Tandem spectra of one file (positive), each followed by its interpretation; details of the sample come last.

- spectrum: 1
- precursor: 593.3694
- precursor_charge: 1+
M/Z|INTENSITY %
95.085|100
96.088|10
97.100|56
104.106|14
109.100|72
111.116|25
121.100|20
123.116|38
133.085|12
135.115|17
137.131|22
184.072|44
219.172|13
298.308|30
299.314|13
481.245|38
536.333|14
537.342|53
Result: By mass alone: 137.131 C10H17+, 135.115 C10H15+, 133.085 C6H13O3+, 123.116 C9H15+, 121.100 C9H13+, 111.116 C8H15+, 109.100 C8H13+, 104.106 C5H14NO+, 97.100 C7H13+, 95.085 C7H11+. No formula scored well. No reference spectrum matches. RT 29.3 min.

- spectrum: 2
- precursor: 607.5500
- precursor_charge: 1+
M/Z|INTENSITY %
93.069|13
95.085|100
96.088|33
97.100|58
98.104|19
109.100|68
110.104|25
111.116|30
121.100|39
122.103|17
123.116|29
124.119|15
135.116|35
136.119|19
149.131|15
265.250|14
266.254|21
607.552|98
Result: By mass alone: 149.131 C11H17+, 135.116 C10H15+, 123.116 C9H15+, 121.100 C9H13+, 111.116 C8H15+, 109.100 C8H13+, 97.100 C7H13+, 95.085 C7H11+, 93.069 C7H9+. Ranked ion formulas (unconfirmed): C41H71N2O+ (65% of fragment height). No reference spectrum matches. RT 29.8 min.

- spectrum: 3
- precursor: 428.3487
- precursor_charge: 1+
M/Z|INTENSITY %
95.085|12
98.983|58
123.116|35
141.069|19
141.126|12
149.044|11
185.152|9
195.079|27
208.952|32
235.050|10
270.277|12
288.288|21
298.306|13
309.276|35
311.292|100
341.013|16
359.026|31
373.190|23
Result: Best ion formula, uncertain: C28H46NO2+. This scan alone may not settle the call. RT 30.0 min.
Fragment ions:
  95.085 C7H11+
  123.116 C9H15+
  141.069 C11H9+
  141.126 C9H17O+
  185.152 C11H21O2+
  195.079 C14H11O+
  270.277 C17H36NO+
  288.288 C17H38NO2+
  309.276 C20H37O2+
  311.292 C20H39O2+

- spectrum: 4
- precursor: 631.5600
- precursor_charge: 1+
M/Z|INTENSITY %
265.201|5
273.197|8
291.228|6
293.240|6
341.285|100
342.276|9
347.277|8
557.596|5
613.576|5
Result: The ion is C41H75O4+. This scan alone may not settle the call. RT 30.2 min.

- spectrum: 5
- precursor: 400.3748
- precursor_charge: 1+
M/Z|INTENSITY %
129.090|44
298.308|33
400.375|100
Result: Best ion formula, uncertain: C24H50NO3+. RT 30.2 min.
Fragment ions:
  129.090 C7H13O2+
  298.308 C19H40NO+
  400.375 C24H50NO3+ precursor

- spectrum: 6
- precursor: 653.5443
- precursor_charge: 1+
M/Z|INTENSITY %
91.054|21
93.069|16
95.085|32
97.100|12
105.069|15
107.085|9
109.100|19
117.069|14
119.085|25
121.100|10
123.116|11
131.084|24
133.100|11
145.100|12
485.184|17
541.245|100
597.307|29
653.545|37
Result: Best ion formula, uncertain: C41H74NaO4+. Another ion of the same compound would help confirm this. RT 30.4 min.
Fragment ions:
  91.054 C7H7+
  93.069 C7H9+
  95.085 C7H11+
  97.100 C7H13+
  105.069 C8H9+
  107.085 C8H11+
  109.100 C8H13+
  117.069 C9H9+
  119.085 C9H11+
  121.100 C9H13+
  123.116 C9H15+
  131.084 C10H11+
  133.100 C10H13+
  145.100 C11H13+
  653.545 C41H74NaO4+ precursor

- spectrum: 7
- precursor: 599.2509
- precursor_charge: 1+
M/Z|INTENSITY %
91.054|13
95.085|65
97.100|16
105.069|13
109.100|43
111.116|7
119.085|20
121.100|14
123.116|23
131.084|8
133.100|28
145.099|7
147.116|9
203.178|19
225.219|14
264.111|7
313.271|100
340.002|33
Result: By mass alone: 147.116 C11H15+, 145.099 C11H13+, 133.100 C10H13+, 123.116 C9H15+, 121.100 C9H13+, 119.085 C9H11+, 111.116 C8H15+, 109.100 C8H13+, 105.069 C8H9+, 97.100 C7H13+, 95.085 C7H11+, 91.054 C7H7+. No formula scored well. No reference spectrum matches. RT 30.5 min.

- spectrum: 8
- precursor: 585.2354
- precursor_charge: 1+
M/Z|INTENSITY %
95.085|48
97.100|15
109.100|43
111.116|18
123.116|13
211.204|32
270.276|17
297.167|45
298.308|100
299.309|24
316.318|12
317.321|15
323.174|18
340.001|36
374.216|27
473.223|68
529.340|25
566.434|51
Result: By mass alone: 123.116 C9H15+, 111.116 C8H15+, 109.100 C8H13+, 97.100 C7H13+, 95.085 C7H11+. No formula scored well. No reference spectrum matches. RT 30.6 min.

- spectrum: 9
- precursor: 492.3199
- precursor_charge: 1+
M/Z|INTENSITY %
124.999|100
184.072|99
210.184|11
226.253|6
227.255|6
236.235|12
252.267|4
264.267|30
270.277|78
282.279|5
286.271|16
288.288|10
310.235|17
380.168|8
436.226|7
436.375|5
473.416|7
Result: Ranked ion formulas (unconfirmed): C28H47NO4P+ (73% of fragment height). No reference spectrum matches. RT 31.1 min.

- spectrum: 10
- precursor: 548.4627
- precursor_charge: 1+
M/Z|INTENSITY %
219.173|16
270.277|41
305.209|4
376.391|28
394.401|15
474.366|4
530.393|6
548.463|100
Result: Best ion formula, uncertain: C34H62NO4+. This scan alone may not settle the call. RT 31.2 min.
Fragment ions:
  219.173 C15H23O+
  270.277 C17H36NO+
  305.209 C19H29O3+
  376.391 C26H50N+
  394.401 C26H52NO+
  548.463 C34H62NO4+ precursor

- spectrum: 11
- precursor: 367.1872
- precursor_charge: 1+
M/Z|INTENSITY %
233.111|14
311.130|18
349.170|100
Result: The ion is C23H27O4+. This scan alone may not settle the call. Much of the strong signal is not assigned to this ion. RT 31.2 min.

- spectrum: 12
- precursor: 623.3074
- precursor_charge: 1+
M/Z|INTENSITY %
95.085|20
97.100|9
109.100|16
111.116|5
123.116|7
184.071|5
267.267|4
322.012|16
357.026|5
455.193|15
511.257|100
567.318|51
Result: By mass alone: 123.116 C9H15+, 111.116 C8H15+, 109.100 C8H13+, 97.100 C7H13+, 95.085 C7H11+. No formula scored well. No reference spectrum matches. RT 31.3 min.

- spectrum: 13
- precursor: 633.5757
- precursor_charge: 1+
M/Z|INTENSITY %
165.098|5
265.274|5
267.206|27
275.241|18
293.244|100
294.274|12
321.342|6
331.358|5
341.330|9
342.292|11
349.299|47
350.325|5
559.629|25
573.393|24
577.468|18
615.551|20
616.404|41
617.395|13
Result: Best ion formula, uncertain: C41H77O4+. RT 31.5 min.

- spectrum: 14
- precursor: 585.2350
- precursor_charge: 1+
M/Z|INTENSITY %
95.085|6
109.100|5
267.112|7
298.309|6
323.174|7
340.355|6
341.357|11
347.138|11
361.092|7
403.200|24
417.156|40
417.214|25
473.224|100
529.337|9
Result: By mass alone: 109.100 C8H13+, 95.085 C7H11+. No formula scored well. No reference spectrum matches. RT 31.7 min.

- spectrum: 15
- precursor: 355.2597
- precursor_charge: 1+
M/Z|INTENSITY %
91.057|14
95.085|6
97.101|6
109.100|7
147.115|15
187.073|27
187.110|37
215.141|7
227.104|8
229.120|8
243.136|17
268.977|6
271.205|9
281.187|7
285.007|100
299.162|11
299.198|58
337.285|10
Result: Best ion formula, uncertain: C24H35O2+. This scan alone may not settle the call. RT 31.7 min.
Fragment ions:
  95.085 C7H11+
  97.101 C7H13+
  109.100 C8H13+
  147.115 C11H15+
  187.073 C12H11O2+
  187.110 C13H15O+
  215.141 C15H19O+
  227.104 C15H15O2+
  229.120 C15H17O2+
  243.136 C16H19O2+
  271.205 C19H27O+ (C5H8O lost)
  281.187 C20H25O+ (C4H10O lost)
  299.198 C20H27O2+ (C4H8 lost)

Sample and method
Sample origin: Homo sapiens
Mass spectrometer: LTQ Orbitrap Velos
Preparation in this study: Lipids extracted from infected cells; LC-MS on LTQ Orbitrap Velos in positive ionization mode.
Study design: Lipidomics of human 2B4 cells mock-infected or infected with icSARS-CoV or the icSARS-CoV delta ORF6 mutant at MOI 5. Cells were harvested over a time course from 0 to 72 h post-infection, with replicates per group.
Dose: MOI 5
Method: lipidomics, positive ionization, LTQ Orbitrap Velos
Treatment: icSARS-CoV delta ORF6 mutant infection
Material: cells
Time: 72 h post-infection
Strain: 2B4
Study: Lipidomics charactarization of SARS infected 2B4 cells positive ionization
